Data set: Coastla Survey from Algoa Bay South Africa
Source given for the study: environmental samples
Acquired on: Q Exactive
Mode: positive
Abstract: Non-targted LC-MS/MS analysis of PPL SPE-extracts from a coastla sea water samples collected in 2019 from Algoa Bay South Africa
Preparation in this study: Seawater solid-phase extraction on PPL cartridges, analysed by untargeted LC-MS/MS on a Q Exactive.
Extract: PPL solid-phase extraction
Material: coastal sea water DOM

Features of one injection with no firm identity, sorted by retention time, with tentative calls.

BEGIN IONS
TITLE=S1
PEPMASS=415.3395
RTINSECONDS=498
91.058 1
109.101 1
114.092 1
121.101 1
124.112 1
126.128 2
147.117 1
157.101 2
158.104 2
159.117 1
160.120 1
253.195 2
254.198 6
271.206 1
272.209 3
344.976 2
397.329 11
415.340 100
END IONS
Mass differences fit H2O to 397.329. Small ions: 159.117 C12H15+, 157.101 C12H13+, 147.117 C11H15+, 126.128 C8H16N+, 124.112 C8H14N+, 121.101 C9H13+, 114.092 C6H12NO+, 109.101 C8H13+.

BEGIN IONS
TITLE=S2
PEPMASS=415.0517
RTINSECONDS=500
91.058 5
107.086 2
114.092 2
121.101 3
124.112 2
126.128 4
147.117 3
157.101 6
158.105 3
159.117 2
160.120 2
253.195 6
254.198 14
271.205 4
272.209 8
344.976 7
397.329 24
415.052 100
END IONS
Small ions: 159.117 C12H15+, 157.101 C12H13+, 147.117 C11H15+, 126.128 C8H16N+, 124.112 C8H14N+, 121.101 C9H13+, 114.092 C6H12NO+, 107.086 C8H11+.

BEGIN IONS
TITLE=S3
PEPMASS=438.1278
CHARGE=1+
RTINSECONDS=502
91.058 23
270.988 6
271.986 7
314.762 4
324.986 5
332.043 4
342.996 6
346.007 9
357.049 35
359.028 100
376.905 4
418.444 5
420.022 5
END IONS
Reads as siloxane background ion.

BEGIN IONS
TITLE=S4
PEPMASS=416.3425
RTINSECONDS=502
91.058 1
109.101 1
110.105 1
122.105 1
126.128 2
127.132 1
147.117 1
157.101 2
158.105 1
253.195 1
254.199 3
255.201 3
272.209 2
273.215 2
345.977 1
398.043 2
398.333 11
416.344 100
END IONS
Mass differences fit H2O to 398.333. Small ions: 157.101 C12H13+, 147.117 C11H15+, 126.128 C8H16N+, 109.101 C8H13+.

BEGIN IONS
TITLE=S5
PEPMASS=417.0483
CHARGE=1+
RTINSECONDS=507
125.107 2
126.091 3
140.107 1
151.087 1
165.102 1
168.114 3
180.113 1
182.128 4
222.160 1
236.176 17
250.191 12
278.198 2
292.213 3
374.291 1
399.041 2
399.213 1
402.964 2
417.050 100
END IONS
Small ions: 168.114 C8H14N3O+, 151.087 C8H11N2O+, 140.107 C8H14NO+, 126.091 C7H12NO+, 125.107 C7H13N2+.

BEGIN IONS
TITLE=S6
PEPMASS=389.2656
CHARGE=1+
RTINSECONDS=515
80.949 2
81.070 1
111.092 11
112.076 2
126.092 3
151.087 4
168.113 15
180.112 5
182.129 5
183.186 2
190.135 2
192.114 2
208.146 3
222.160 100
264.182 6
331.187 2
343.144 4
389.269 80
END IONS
Ion formula probably C20H33N6O2+.
Fragment ions: 111.092 C6H11N2+; 168.113 C8H14N3O+; 182.129 C9H16N3O+; 222.160 C12H20N3O+; 264.182 C13H22N5O+; 389.269 C20H33N6O2+ precursor

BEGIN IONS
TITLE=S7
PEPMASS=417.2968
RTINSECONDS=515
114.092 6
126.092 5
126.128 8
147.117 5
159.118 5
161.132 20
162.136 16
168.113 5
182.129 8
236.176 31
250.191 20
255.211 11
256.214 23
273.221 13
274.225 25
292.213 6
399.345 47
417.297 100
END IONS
Small ions: 161.132 C12H17+, 159.118 C12H15+, 147.117 C11H15+, 126.128 C8H16N+, 126.092 C7H12NO+, 114.092 C6H12NO+.

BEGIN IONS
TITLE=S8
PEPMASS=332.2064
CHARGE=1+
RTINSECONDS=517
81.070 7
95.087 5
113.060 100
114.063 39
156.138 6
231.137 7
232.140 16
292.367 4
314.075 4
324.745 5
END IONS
Ion formula probably C16H30NO6+. Another ion of the same compound would help confirm this.
Fragment ions: 81.070 C6H9+; 113.060 C6H9O2+; 156.138 C9H18NO+

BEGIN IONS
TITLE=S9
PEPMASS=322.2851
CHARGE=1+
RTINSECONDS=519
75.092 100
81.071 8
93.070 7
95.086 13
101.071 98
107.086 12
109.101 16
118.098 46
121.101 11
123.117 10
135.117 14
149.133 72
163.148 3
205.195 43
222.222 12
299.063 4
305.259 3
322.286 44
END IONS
Likely formula C19H35N3O ([M+H]+, ion C19H36N3O+).
Fragment ions: 75.092 C3H11N2+; 81.071 C6H9+; 93.070 C7H9+; 95.086 C7H11+; 101.071 C4H9N2O+; 107.086 C8H11+; 109.101 C8H13+; 118.098 C4H12N3O+; 121.101 C9H13+; 123.117 C9H15+; 135.117 C10H15+; 149.133 C11H17+; 205.195 C15H25+; 222.222 C15H28N+; 322.286 C19H36N3O+ precursor

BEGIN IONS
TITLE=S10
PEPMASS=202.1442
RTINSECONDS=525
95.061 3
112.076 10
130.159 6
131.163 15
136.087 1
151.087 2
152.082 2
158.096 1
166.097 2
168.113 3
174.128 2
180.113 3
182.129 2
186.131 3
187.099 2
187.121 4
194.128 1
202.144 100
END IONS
Ion formula probably C10H20NO3+.

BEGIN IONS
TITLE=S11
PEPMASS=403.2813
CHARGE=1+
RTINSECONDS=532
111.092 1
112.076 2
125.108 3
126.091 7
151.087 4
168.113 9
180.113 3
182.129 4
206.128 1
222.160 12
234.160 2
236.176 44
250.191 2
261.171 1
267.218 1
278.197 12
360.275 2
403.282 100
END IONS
Ranked ion formulas (unconfirmed): C21H35N6O2+ 0.18. Small ions: 168.113 C8H14N3O+, 151.087 C8H11N2O+, 126.091 C7H12NO+, 125.108 C7H13N2+.

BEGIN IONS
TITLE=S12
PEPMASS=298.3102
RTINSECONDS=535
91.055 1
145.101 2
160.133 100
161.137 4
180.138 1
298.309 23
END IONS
Ion formula probably C19H40NO+. Much of the strong signal is not assigned to this ion.

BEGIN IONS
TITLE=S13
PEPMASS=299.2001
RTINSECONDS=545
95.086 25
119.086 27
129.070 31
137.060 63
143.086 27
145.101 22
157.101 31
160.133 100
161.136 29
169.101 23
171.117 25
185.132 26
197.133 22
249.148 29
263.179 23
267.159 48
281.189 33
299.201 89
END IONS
Composition C20H27O2+; not identified further.
Fragment ions: 95.086 C7H11+; 119.086 C9H11+; 129.070 C10H9+; 137.060 C8H9O2+; 143.086 C11H11+; 145.101 C11H13+; 157.101 C12H13+; 169.101 C13H13+; 171.117 C13H15+; 185.132 C14H17+; 197.133 C15H17+; 299.201 C20H27O2+ precursor

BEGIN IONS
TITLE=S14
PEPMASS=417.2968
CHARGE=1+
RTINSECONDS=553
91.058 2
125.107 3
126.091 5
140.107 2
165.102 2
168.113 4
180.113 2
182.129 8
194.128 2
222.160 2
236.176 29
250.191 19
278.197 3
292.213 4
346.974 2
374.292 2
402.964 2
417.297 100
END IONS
Ranked ion formulas (unconfirmed): C22H37N6O2+ 0.12. Small ions: 168.113 C8H14N3O+, 165.102 C9H13N2O+, 140.107 C8H14NO+, 126.091 C7H12NO+, 125.107 C7H13N2+.

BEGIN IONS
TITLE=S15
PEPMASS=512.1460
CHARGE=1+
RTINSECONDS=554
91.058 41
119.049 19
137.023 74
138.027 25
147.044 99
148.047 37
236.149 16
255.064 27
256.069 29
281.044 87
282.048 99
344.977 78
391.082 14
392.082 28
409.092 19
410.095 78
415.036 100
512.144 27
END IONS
Not annotated.

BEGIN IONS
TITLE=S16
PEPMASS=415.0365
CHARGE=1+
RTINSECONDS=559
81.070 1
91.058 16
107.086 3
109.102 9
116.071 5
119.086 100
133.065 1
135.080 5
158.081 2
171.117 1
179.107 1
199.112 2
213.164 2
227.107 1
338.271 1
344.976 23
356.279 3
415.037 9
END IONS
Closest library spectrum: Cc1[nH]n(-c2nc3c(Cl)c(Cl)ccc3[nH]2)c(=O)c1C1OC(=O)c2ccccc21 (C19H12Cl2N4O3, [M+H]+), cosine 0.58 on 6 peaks; too weak to name it. Small ions: 119.086 C9H11+, 109.102 C8H13+.

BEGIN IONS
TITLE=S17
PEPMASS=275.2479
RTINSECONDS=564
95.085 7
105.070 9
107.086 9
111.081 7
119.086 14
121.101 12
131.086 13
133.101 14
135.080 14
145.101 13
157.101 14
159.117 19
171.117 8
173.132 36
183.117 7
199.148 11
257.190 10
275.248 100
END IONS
Ion formula probably C18H31N2+.
Fragment ions: 95.085 C7H11+; 105.070 C8H9+; 107.086 C8H11+; 119.086 C9H11+; 121.101 C9H13+; 131.086 C10H11+; 133.101 C10H13+; 145.101 C11H13+; 159.117 C12H15+; 173.132 C13H17+; 275.248 C18H31N2+ precursor

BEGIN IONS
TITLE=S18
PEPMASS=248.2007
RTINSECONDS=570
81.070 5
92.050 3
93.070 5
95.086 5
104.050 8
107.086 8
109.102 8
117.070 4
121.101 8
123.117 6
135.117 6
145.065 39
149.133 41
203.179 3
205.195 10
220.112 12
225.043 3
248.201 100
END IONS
Likely formula C16H25NO ([M+H]+, ion C16H26NO+). Class: Prenol lipids.
Fragment ions: 81.070 C6H9+; 92.050 C6H6N+; 93.070 C7H9+; 95.086 C7H11+; 104.050 C7H6N+; 107.086 C8H11+; 109.102 C8H13+; 117.070 C9H9+; 121.101 C9H13+; 123.117 C9H15+; 135.117 C10H15+; 149.133 C11H17+ (C5H9NO lost); 203.179 C15H23+ (CH3NO lost); 205.195 C15H25+ (HNCO lost); 248.201 C16H26NO+ precursor

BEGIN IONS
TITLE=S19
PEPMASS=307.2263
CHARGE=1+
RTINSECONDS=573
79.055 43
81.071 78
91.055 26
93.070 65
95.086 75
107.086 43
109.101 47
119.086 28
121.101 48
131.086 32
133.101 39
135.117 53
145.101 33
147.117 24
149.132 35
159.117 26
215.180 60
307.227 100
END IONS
Tentatively the lipid MG 16:3 (C19H32O4, [M+H-H2O]+).
Fragment ions: 79.055 C6H7+; 81.071 C6H9+; 91.055 C7H7+; 93.070 C7H9+; 95.086 C7H11+; 107.086 C8H11+; 109.101 C8H13+; 119.086 C9H11+; 121.101 C9H13+; 131.086 C10H11+; 133.101 C10H13+; 135.117 C10H15+; 145.101 C11H13+; 147.117 C11H15+; 149.132 C11H17+; 159.117 C12H15+; 215.180 C16H23+ (C3H8O3 lost); 307.227 C19H31O3+ precursor

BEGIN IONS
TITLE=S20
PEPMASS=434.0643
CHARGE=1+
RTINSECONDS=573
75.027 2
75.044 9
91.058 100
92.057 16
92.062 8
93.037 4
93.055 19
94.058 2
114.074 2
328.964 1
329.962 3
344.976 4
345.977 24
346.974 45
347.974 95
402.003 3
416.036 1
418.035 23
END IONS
Small ions: 93.055 C3H9O3+, 75.044 C3H7O2+.

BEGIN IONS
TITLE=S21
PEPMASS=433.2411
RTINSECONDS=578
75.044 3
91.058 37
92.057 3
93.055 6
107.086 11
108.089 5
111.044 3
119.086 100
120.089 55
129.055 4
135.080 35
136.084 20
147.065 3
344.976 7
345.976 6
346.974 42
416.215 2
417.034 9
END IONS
Small ions: 135.080 C9H11O+, 119.086 C9H11+, 107.086 C8H11+, 93.055 C3H9O3+.

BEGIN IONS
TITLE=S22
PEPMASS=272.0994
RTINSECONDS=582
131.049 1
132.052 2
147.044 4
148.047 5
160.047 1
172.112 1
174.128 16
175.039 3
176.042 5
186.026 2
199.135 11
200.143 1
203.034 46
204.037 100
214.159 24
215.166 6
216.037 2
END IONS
Mass differences fit C5H8 to 204.037.

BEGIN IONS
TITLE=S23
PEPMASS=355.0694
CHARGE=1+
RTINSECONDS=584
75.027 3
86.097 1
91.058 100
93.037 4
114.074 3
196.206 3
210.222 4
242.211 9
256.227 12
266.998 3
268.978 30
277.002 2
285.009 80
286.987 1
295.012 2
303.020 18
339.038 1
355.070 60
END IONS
Reads as siloxane background ion.

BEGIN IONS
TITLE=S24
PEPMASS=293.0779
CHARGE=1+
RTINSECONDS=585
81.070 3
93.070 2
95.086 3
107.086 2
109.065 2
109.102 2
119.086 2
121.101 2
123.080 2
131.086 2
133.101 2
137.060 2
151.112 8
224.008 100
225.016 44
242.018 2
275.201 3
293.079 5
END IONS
Likely Imperatorin, CC(C)=CCOc1c2occc2cc2ccc(=O)oc12 (C16H14O4, [M+Na]+). Class: Coumarins and derivatives.
Structure candidates for C16H14O4 [M+Na]+, most likely first: Imperatorin, CC(C)=CCOc1c2occc2cc2ccc(=O)oc12, p=75%; isoimperatorin, CC(C)=CCOc1c2ccoc2cc2oc(=O)ccc12, p=11%; Heratomin, CC(C)=CCOc1cc2ccc(=O)oc2c2ccoc12, p=4%; not listed, p=10%
Fragment ions: 225.016 C11H6NaO4+ (C5H8 lost); 293.079 C16H14NaO4+ precursor

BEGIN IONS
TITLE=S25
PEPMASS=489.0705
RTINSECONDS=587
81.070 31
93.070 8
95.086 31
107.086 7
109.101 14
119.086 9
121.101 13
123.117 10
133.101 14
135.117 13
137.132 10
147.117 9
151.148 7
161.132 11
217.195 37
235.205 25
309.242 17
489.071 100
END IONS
Small ions: 161.132 C12H17+, 151.148 C11H19+, 147.117 C11H15+, 137.132 C10H17+, 135.117 C10H15+, 133.101 C10H13+, 123.117 C9H15+, 121.101 C9H13+, 119.086 C9H11+, 109.101 C8H13+, 107.086 C8H11+, 95.086 C7H11+, 93.070 C7H9+, 81.070 C6H9+.
